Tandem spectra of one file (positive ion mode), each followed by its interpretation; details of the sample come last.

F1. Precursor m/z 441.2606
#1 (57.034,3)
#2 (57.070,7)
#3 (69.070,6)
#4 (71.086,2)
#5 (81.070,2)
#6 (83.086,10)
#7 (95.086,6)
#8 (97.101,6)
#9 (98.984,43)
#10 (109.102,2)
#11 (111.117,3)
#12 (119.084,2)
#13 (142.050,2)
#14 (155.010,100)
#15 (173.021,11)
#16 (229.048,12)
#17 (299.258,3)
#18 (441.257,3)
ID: Tentatively the lipid LPG O-14:1 (C20H41O8P, [M+H]+). RT 5.9 min.
Assigned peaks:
- 57.070: C4H9+
- 69.070: C5H9+
- 83.086: C6H11+
- 95.086: C7H11+
- 97.101: C7H13+
- 98.984: H4O4P+
- 155.010: C3H8O5P+
- 173.021: C3H10O6P+
- 229.048: C6H14O7P+
- 441.257: C20H42O8P+ (precursor)

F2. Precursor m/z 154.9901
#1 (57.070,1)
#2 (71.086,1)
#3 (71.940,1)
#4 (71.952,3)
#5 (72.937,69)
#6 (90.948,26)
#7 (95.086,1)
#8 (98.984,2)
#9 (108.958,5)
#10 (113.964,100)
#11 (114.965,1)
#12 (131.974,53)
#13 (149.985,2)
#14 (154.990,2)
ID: Reads as inorganic or metal-containing ion. RT 6.0 min.

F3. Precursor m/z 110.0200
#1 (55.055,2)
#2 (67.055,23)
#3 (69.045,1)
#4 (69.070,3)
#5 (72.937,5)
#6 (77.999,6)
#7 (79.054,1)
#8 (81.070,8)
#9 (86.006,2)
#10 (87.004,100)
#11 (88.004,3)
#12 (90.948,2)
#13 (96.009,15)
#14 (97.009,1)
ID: No formula scored well. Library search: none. RT 6.0 min.

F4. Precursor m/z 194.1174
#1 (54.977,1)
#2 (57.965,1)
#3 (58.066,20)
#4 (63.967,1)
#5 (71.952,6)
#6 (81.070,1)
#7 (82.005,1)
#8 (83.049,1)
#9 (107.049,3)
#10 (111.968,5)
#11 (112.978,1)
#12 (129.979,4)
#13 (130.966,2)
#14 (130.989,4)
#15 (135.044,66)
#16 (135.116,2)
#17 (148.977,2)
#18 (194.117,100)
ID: Likely formula C11H16NO2 ([M]+, ion C11H16NO2+). RT 6.0 min.
Candidates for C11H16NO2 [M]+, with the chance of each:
- (4-carboxyphenyl)methyl-trimethylazanium, C[N+](C)(C)Cc1ccc(C(=O)O)cc1 (53%)
- (3-carboxyphenyl)methyl-trimethylazanium, C[N+](C)(C)Cc1cccc(C(=O)O)c1 (6%)
- not listed (41%)
Assigned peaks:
- 58.066: C3H8N+ (loss of C8H8O2)
- 135.044: C8H7O2+ (loss of C3H9N)
- 194.117: C11H16NO2+ (precursor)

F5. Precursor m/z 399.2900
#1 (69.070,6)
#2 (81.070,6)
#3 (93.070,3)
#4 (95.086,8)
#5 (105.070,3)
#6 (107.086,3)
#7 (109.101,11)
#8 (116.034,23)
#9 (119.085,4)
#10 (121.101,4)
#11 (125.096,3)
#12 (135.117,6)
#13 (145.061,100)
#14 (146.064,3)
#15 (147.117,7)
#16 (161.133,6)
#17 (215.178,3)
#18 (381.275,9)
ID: Fragments with one fitting formula: 161.133 C12H17+, 147.117 C11H15+, 145.061 C5H9N2O3+, 135.117 C10H15+, 116.034 C4H6NO3+, 109.101 C8H13+, 95.086 C7H11+, 81.070 C6H9+, 69.070 C5H9+. No formula scored well. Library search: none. RT 6.0 min.

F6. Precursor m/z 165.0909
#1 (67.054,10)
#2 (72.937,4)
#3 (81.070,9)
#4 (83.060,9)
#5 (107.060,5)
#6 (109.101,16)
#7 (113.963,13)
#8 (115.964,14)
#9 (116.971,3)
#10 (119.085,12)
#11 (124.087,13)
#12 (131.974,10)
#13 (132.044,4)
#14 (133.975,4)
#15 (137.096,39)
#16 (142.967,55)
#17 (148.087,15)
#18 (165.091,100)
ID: Likely formula C10H12O2 ([M+H]+, ion C10H13O2+). RT 6.1 min.

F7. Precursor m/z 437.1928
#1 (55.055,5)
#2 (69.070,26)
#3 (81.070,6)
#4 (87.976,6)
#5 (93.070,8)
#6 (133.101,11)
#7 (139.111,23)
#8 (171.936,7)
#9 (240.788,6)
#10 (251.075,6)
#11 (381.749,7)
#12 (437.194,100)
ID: Ion formula probably C24H30NaO6+. RT 6.1 min.
Assigned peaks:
- 55.055: C4H7+
- 69.070: C5H9+
- 81.070: C6H9+
- 93.070: C7H9+
- 133.101: C10H13+
- 139.111: C9H15O+
- 437.194: C24H30NaO6+ (precursor)

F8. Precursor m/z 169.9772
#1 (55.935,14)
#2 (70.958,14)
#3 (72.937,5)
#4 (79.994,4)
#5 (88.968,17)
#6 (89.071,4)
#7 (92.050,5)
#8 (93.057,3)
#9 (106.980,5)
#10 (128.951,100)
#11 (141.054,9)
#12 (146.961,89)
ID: Reads as inorganic or metal-containing ion. RT 6.1 min.

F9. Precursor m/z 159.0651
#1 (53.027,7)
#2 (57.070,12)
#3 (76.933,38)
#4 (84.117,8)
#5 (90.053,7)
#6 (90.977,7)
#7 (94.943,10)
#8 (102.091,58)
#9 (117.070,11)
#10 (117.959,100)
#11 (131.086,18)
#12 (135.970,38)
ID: Reads as inorganic or metal-containing ion. This scan alone may not settle the call. RT 6.1 min.

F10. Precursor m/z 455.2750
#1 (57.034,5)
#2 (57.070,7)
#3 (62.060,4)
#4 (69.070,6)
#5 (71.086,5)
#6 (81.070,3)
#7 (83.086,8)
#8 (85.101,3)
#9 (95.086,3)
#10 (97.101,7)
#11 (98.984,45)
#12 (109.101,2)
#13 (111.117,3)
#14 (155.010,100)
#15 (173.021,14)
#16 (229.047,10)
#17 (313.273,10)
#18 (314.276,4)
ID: Tentatively the lipid LPG O-15:1 (C21H43O8P, [M+H]+). RT 6.2 min.
Assigned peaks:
- 57.034: C3H5O+
- 57.070: C4H9+
- 69.070: C5H9+
- 71.086: C5H11+
- 83.086: C6H11+
- 97.101: C7H13+
- 98.984: H4O4P+
- 155.010: C3H8O5P+
- 173.021: C3H10O6P+
- 229.047: C6H14O7P+
- 313.273: C19H37O3+ (loss of C2H7O5P)

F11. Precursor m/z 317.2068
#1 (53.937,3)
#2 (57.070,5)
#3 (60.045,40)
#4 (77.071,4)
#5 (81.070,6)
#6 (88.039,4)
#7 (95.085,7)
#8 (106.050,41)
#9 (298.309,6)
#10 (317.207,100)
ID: Likely formula C15H28N2O5 ([M+H]+, ion C15H29N2O5+). RT 6.2 min.
Candidates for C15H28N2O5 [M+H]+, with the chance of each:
- CCCCCCCCCC(=O)NCC(=O)NC(CO)C(=O)O (in silico) (11%)
- not listed (89%)
Assigned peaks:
- 57.070: C4H9+
- 60.045: C2H6NO+
- 77.071: C2H9N2O+
- 81.070: C6H9+
- 88.039: C3H6NO2+
- 95.085: C7H11+
- 106.050: C3H8NO3+
- 317.207: C15H29N2O5+ (precursor)

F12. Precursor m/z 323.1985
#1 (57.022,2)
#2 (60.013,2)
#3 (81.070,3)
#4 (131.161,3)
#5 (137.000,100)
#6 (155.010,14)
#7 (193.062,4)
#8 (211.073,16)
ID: [M+H]+ of C15H31O5P, probably butyl 3-dibutoxyphosphorylpropanoate, CCCCOC(=O)CCP(=O)(OCCCC)OCCCC. Class: Organic phosphonic acids and derivatives. RT 6.2 min.
Candidates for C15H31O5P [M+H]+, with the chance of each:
- butyl 3-dibutoxyphosphorylpropanoate, CCCCOC(=O)CCP(=O)(OCCCC)OCCCC (72%)
- not listed (28%)
Assigned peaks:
- 137.000: C3H6O4P+ (loss of C12H26O)
- 155.010: C3H8O5P+ (loss of C12H24)
- 211.073: C7H16O5P+ (loss of C8H16)

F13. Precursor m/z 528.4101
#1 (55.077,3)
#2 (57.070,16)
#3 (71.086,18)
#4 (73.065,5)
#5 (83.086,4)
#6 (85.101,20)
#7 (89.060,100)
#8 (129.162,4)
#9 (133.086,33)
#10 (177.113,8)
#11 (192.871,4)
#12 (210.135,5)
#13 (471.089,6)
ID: [M+NH4]+ of C26H54O9; a weak lead is CCCCCCCCCCOCCOCCOCCOCCOCCOCCOCCOCCO or something close to it. Class: Organooxygen compounds. RT 6.3 min.
Candidates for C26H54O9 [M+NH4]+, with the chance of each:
- CCCCCCCCCCOCCOCCOCCOCCOCCOCCOCCOCCO (70%)
- not listed (30%)
Assigned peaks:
- 57.070: C4H9+
- 71.086: C5H11+
- 73.065: C4H9O+
- 83.086: C6H11+
- 85.101: C6H13+
- 89.060: C4H9O2+
- 133.086: C6H13O3+
- 177.113: C8H17O4+

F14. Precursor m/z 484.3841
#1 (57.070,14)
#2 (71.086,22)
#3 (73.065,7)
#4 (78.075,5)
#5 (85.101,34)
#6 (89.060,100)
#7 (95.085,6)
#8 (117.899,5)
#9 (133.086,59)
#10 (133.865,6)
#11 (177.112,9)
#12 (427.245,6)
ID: [M+NH4]+ of C24H50O8; a weak lead is CCCCCCCCCCOCCOCCOCCOCCOCCOCCOCCO or something close to it. Class: Organooxygen compounds. RT 6.3 min.
Candidates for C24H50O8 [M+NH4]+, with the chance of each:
- CCCCCCCCCCOCCOCCOCCOCCOCCOCCOCCO (65%)
- not listed (35%)
Assigned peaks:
- 57.070: C4H9+
- 71.086: C5H11+
- 73.065: C4H9O+
- 85.101: C6H13+
- 89.060: C4H9O2+
- 95.085: C7H11+
- 133.086: C6H13O3+
- 177.112: C8H17O4+

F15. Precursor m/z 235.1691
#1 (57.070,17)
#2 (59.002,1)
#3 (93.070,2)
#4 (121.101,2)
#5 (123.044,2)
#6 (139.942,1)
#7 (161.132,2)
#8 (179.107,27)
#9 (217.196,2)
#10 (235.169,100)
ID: [M+H]+ of C15H22O2, probably 3,5-Ditert-butyl-4-hydroxybenzaldehyde, CC(C)(C)c1cc(C=O)cc(C(C)(C)C)c1O. RT 6.3 min.
Candidates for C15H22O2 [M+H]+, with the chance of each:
- 3,5-Ditert-butyl-4-hydroxybenzaldehyde, CC(C)(C)c1cc(C=O)cc(C(C)(C)C)c1O (87%)
- 3,5-Di-tert-butylsalicylaldehyde, CC(C)(C)c1cc(C=O)c(O)c(C(C)(C)C)c1 (6%)
- not listed (7%)
Assigned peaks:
- 57.070: C4H9+ from *C(C)(C)C
- 93.070: C7H9+ (loss of C8H14O2)
- 121.101: C9H13+ (loss of C6H10O2)
- 123.044: C7H7O2+ (loss of C8H16)
- 161.132: C12H17+ (loss of C3H6O2)
- 179.107: C11H15O2+ from *c1cc(C=O)cc(C(C)(C)C)c1O
- 235.169: C15H23O2+ (precursor)

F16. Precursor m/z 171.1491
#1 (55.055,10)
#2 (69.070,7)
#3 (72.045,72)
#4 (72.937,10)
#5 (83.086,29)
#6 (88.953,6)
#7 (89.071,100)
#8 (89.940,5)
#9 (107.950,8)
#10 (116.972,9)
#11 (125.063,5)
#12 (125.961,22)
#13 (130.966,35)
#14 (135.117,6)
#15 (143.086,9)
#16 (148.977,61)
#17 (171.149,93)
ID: [M+H]+ of C9H18N2O; best candidate, uncertain: 3-Cyclohexyl-1,1-dimethylurea, CN(C)C(=O)NC1CCCCC1. RT 6.4 min.
Candidates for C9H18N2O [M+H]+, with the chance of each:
- 3-Cyclohexyl-1,1-dimethylurea, CN(C)C(=O)NC1CCCCC1 (59%)
- not listed (41%)
Assigned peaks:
- 55.055: C4H7+ (loss of C5H12N2O)
- 69.070: C5H9+ (loss of C4H10N2O)
- 72.045: C3H6NO+ (loss of C6H13N)
- 83.086: C6H11+ (loss of C3H8N2O)
- 89.071: C3H9N2O+ (loss of C6H10)
- 171.149: C9H19N2O+ (precursor)

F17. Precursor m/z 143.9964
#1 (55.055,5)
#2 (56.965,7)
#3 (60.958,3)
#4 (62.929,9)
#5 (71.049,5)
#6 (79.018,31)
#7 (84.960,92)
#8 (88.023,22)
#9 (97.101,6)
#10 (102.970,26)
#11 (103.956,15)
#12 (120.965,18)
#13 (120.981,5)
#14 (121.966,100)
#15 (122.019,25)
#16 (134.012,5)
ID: Reads as inorganic or metal-containing ion. This scan alone may not settle the call. RT 6.4 min.

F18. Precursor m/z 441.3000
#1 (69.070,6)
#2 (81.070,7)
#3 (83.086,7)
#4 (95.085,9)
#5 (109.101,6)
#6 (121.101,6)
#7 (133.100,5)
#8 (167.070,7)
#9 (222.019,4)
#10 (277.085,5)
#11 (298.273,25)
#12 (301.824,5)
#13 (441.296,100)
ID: Fragments with one fitting formula: 167.070 C9H11O3+, 121.101 C9H13+, 109.101 C8H13+, 95.085 C7H11+, 83.086 C6H11+, 81.070 C6H9+, 69.070 C5H9+. No formula scored well. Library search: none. RT 6.4 min.

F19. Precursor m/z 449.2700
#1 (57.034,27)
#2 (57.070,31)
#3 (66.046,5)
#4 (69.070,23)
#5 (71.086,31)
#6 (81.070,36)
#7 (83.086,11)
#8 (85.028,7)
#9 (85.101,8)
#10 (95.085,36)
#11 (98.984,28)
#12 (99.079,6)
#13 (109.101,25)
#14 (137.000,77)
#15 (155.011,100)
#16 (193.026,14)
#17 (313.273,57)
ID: Fragments with one fitting formula: 109.101 C8H13+, 95.085 C7H11+, 85.101 C6H13+, 85.028 C4H5O2+, 83.086 C6H11+, 81.070 C6H9+, 71.086 C5H11+, 69.070 C5H9+, 57.070 C4H9+, 57.034 C3H5O+. No formula scored well. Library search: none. RT 6.5 min.

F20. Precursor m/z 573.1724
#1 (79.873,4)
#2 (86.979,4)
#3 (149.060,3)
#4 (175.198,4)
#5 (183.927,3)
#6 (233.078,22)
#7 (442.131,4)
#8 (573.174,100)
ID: Likely formula C30H30O10 ([M+Na]+, ion C30H30NaO10+). Class: Benzene and substituted derivatives. This scan alone may not settle the call. RT 6.5 min.
Candidates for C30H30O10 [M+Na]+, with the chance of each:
- O=C(OCCOCCOC(=O)c1ccccc1C(=O)OCCOCCOC(=O)c1ccccc1)c1ccccc1 (in silico) (17%)
- not listed (83%)
Assigned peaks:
- 149.060: C9H9O2+
- 233.078: C11H14NaO4+
- 573.174: C30H30NaO10+ (precursor)

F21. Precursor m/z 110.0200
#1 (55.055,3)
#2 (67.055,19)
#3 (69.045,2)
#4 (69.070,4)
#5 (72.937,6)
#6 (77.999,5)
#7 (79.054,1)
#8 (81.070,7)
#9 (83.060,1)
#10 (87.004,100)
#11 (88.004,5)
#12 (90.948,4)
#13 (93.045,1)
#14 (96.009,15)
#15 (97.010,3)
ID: No formula scored well. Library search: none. RT 6.5 min.

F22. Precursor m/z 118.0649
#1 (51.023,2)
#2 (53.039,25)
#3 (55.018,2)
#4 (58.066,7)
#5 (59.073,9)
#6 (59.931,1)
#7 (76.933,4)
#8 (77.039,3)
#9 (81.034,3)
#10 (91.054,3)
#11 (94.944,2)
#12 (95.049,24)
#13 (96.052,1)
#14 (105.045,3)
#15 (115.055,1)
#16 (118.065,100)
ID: Composition C8H8N+; not identified further. RT 6.5 min.

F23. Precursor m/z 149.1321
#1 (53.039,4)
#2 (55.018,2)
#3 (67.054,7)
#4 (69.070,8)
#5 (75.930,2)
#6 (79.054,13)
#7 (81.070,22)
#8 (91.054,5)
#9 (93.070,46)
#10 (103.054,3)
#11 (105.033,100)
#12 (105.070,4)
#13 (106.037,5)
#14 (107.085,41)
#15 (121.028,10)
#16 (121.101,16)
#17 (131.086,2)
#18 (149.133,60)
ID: Composition C11H17+; not identified further. RT 6.6 min.
Assigned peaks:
- 67.054: C5H7+ (loss of C6H10)
- 69.070: C5H9+ (loss of C6H8)
- 79.054: C6H7+ (loss of C5H10)
- 81.070: C6H9+ (loss of C5H8)
- 91.054: C7H7+ (loss of C4H10)
- 93.070: C7H9+ (loss of C4H8)
- 105.070: C8H9+ (loss of C3H8)
- 107.085: C8H11+ (loss of C3H6)
- 121.101: C9H13+ (loss of C2H4)
- 149.133: C11H17+ (precursor)

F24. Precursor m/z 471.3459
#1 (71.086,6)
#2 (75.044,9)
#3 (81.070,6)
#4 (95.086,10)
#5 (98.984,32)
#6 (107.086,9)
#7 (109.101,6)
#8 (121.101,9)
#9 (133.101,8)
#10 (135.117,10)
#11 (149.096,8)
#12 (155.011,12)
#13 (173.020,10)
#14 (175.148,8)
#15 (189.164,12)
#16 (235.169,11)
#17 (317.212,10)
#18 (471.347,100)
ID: Composition C30H47O4+; not identified further. RT 6.6 min.
Assigned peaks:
- 71.086: C5H11+
- 75.044: C3H7O2+
- 81.070: C6H9+
- 95.086: C7H11+
- 107.086: C8H11+
- 109.101: C8H13+
- 121.101: C9H13+
- 133.101: C10H13+
- 135.117: C10H15+
- 149.096: C10H13O+
- 175.148: C13H19+
- 189.164: C14H21+
- 235.169: C15H23O2+
- 317.212: C20H29O3+ (loss of C10H18O)
- 471.347: C30H47O4+ (precursor)

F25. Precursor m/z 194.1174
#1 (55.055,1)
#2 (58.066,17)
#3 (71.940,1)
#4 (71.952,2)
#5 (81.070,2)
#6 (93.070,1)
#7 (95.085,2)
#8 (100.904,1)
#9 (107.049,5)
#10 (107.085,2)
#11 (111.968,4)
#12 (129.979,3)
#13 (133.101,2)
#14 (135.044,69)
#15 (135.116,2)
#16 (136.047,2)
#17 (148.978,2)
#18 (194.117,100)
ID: Likely formula C11H16NO2 ([M]+, ion C11H16NO2+). RT 6.6 min.
Candidates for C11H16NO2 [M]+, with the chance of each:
- (4-carboxyphenyl)methyl-trimethylazanium, C[N+](C)(C)Cc1ccc(C(=O)O)cc1 (53%)
- (3-carboxyphenyl)methyl-trimethylazanium, C[N+](C)(C)Cc1cccc(C(=O)O)c1 (6%)
- not listed (41%)
Assigned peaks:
- 58.066: C3H8N+ (loss of C8H8O2)
- 107.049: C7H7O+ (loss of C4H9NO)
- 135.044: C8H7O2+ (loss of C3H9N)
- 194.117: C11H16NO2+ (precursor)

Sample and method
Organism: Homo sapiens
MS platform: Q Exactive
Time: visit 1
Material: stool
Treatment: sleep restriction/sleep loss
Extract: ethanol-water (9:1)
Method: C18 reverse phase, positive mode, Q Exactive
Title: ONR Primary - Stool
